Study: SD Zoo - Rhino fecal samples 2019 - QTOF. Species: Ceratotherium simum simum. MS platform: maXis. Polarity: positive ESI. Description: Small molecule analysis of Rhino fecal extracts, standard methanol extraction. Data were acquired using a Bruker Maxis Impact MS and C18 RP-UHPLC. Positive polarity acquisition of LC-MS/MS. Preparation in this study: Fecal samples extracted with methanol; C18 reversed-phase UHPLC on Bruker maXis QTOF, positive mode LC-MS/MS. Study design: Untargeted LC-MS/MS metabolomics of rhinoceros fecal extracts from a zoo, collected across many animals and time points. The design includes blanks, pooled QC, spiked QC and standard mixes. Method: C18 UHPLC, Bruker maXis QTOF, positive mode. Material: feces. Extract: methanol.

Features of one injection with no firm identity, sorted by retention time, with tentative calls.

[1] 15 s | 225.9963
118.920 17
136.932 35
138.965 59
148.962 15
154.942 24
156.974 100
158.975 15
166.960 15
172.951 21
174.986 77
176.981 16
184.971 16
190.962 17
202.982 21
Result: Reads as inorganic or metal-containing ion. Confidence 0.80.

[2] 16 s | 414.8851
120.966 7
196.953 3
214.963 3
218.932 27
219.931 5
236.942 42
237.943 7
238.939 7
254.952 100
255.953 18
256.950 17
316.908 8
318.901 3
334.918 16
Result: Reads as inorganic or metal-containing ion. Confidence 0.80.

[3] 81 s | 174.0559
90.905 14
98.975 4
128.050 100 C9H6N+ loss of CH2O2
129.053 24
146.061 45 C9H8NO+ loss of CO
147.064 10
156.961 7
Result: Tentatively 2-quinolinecarboxylic acid, O=C(O)c1ccc2ccccc2n1 (C10H7NO2, [M+H]+). Confidence 0.64.
Possible structures for C10H7NO2 [M+H]+ (probability): 2-quinolinecarboxylic acid, O=C(O)c1ccc2ccccc2n1, p=64%; not listed, p=36%

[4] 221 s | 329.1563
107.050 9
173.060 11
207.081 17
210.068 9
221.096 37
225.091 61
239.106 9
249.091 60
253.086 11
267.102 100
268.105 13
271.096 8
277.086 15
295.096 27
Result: Reads as metal adduct ion. Confidence 0.61.

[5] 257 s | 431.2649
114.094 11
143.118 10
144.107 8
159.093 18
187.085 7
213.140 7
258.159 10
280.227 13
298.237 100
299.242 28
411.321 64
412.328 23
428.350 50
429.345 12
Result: Composition C23H35N4O4+; not identified further. This scan alone may not settle the call.

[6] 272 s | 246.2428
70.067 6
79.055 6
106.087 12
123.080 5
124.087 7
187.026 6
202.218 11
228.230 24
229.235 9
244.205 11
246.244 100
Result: Composition C14H32NO2+; not identified further.

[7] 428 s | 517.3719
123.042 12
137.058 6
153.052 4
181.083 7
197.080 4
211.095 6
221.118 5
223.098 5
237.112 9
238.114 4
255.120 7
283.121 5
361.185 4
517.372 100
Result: Unassigned.

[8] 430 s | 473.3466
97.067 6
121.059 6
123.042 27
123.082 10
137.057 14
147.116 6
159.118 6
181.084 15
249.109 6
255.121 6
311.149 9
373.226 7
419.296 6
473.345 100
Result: By mass alone: 159.118 C12H15+, 123.082 C8H11O+.

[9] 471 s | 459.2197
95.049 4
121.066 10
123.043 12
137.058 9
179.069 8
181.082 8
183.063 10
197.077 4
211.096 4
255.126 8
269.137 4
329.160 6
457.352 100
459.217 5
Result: Likely magnesium adduct ion: MgC16H38N3O8Cl+. This scan alone may not settle the call. Confidence 0.83.

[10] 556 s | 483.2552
121.063 27
123.042 100
137.058 33
165.053 23
177.088 25
181.082 30
183.064 23
193.084 33
195.100 29
209.077 33
237.112 49
251.125 24 C12H20NaO4+
295.152 39
483.256 29 C23H40NaO9+ (precursor)
Result: Tentative composition C23H40NaO9+. This scan alone may not settle the call. Confidence 0.67.

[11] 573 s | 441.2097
121.063 41
123.042 100
137.057 39
177.090 27
179.068 26
181.083 59
197.078 63
209.079 45
237.111 63
251.125 34 C12H20NaO4+
255.121 47
279.119 25 C13H20NaO5+
311.149 29 C16H23O6+
439.226 25
Result: Ion C20H34NaO9+, likely [M+Na]+ of C20H34O9; structure open. This scan alone may not settle the call. Confidence 0.81.

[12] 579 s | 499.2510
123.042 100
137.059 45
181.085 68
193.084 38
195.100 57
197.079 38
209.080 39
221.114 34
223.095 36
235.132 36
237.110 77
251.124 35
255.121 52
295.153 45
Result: Formula candidates: C23H40NaO10+ (score 0.13, explains 96%).

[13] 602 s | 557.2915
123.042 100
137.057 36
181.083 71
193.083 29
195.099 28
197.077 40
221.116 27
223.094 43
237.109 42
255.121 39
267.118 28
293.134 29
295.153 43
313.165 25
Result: Formula candidates: C26H46NaO11+ (score 0.10, explains 100%).

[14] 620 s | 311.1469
83.086 16 C6H11+
121.063 13
123.042 33
125.022 13
179.069 11
181.084 100
183.064 19
193.085 16
207.100 12
237.108 37
251.126 37 C12H20NaO4+ loss of C2H4O2
253.140 32 C12H22NaO4+ loss of C2H2O2
309.132 28
309.169 31
Result: Tentative composition C14H24NaO6+. The call may need more than this one scan. Confidence 0.53.

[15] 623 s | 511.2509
123.042 100
137.058 36
181.083 30
193.085 57
195.100 30
209.079 53
221.115 35 C9H13N6O+
235.131 36
237.109 40
251.126 46
255.120 40
267.121 42
509.269 40
511.254 28 C22H35N6O8+ (precursor)
Result: Tentative composition C22H35N6O8+. The call may need more than this one scan. Confidence 0.63.
Possible structures for C22H34N6O8 [M+H]+ (probability): CC(NC(=O)C1CCCN1C(=O)CNC(=O)C1CC(O)CN1C(=O)C1CCCN1C(=O)CN)C(=O)O, p=39%; not listed, p=61%

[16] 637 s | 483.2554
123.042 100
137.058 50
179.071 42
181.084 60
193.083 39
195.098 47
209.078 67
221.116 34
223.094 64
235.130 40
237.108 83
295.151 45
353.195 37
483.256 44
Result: Formula candidates: C23H40NaO9+ (score 0.10, explains 96%).

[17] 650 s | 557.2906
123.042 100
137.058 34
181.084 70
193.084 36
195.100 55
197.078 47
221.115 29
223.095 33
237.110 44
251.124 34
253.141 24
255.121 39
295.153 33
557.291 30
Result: Formula candidates: C26H46NaO11+ (score 0.10, explains 100%).

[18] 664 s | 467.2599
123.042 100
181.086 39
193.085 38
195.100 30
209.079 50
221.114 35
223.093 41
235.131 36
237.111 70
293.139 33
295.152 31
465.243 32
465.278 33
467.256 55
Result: No confident match or formula.

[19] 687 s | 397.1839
121.063 24
123.042 64
137.058 24
179.068 25
181.084 38
193.085 36
197.078 25
207.102 33 C12H15O3+
209.079 100
223.094 55
237.110 39
267.120 39
395.200 27
397.186 28 C18H30NaO8+ (precursor)
Result: Ion C18H30NaO8+, likely [M+Na]+ of C18H30O8; structure open. This scan alone may not settle the call. Confidence 0.84.

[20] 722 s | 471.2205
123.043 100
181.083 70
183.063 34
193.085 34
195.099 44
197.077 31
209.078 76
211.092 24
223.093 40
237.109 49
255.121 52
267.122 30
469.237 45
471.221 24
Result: Tentative composition C21H36NaO10+. This ion alone may not settle the call. Confidence 0.54.

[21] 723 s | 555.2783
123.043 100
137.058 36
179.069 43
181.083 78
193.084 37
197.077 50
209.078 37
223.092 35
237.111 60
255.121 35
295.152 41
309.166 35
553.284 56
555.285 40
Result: Formula candidates: C26H44NaO11+ (score 0.11, explains 90%).

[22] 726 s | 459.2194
123.041 100
125.021 21 C4H6NaO3+
137.057 53
181.083 48
183.064 60
193.081 24
195.098 25
197.080 51
209.080 23
237.111 22
255.121 58
269.132 49
329.156 33 C14H26NaO7+
457.246 22
Result: Tentative composition C20H36NaO10+. This ion alone may not settle the call. Confidence 0.64.

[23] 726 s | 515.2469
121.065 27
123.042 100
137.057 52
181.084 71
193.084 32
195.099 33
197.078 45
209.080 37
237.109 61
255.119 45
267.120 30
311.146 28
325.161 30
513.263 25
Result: Tentative composition C21H35N6O9+. The call may need more than this one scan. Confidence 0.63.

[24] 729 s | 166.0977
83.061 36 C4H7N2+ loss of C4H5NO
107.062 16
108.081 7 C7H10N+ loss of CH2N2O
120.083 10
121.087 12
122.095 10
124.087 100 C6H10N3+ loss of C2H2O
125.091 6
136.110 7
148.086 14 C8H10N3+ loss of H2O
148.107 9
149.119 8
164.108 5
164.139 5
Result: Ion C8H12N3O+, likely [M+H]+ of C8H11N3O; structure open. Class: Organonitrogen compounds. This scan alone may not settle the call. Confidence 0.92.
Possible structures for C8H11N3O [M+H]+ (probability): N-(2,5-dimethylpyrimidin-4-yl)acetamide, CC(=O)Nc1nc(C)ncc1C (in silico), p=8%; N-(4,6-dimethylpyrimidin-2-yl)acetamide, CC(=O)Nc1nc(C)cc(C)n1, p=3%; not listed, p=89%
